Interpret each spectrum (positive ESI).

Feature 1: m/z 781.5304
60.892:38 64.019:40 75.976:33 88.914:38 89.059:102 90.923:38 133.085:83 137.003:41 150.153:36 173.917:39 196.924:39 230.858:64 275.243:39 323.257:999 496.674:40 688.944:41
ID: Low-mass fragments fit 89.059 C4H9O2+. Elutes at 8.3 min.

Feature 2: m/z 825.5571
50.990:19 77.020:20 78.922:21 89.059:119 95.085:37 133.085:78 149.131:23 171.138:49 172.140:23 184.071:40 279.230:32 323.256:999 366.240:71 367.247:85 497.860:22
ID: Low-mass fragments fit 89.059 C4H9O2+. Elutes at 8.3 min.

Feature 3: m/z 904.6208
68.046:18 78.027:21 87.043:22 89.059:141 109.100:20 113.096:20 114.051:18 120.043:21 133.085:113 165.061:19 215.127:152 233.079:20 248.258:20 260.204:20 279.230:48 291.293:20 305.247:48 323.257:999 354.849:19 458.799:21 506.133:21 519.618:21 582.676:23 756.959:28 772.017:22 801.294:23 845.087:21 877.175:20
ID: Low-mass fragments fit 89.059 C4H9O2+. Elutes at 8.4 min.

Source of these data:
Source given for the study: environmental samples
Instrument: LTQ Orbitrap Elite
Material: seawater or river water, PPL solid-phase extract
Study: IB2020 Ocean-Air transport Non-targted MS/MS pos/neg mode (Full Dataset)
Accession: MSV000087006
